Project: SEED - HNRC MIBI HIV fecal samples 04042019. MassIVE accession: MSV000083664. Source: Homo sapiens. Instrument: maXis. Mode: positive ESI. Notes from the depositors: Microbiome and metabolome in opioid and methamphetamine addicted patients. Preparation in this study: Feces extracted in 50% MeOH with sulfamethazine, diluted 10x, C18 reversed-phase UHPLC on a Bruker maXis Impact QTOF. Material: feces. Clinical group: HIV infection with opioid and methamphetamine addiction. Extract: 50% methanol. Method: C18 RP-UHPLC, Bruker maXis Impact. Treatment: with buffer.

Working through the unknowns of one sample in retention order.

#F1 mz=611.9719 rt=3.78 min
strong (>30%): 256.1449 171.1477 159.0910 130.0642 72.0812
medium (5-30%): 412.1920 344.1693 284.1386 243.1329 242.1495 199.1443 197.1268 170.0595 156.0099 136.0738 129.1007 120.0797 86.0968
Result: Small ions: 159.0910 C10H11N2+, 130.0642 C9H8N+, 86.0968 C5H12N+, 72.0812 C4H10N+. Possible markers: 159.0910 (tryptophan immonium), 130.0642 (indole methylene), 86.0968 (leucine or isoleucine immonium).

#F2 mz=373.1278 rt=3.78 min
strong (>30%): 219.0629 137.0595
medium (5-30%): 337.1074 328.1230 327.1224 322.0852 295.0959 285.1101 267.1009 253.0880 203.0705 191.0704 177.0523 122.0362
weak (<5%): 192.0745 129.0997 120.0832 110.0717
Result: C20H21O7+; most likely C20H20O7 as [M+H]+. No structure assigned.
Annotated peaks: 137.0595 = C8H9O2+; 191.0704 = C11H11O3+; 267.1009 = C17H15O3+; 285.1101 = C17H17O4+ (C3H4O3 lost); 295.0959 = C18H15O4+ (C2H6O3 lost); 327.1224 = C19H19O5+ (CH2O2 lost)

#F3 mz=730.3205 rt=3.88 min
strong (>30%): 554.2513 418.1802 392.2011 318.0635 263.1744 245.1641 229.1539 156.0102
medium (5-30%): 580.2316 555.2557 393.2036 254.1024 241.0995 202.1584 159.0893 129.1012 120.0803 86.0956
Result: Small ions: 86.0956 C5H12N+. Possible markers: 86.0956 (leucine or isoleucine immonium).
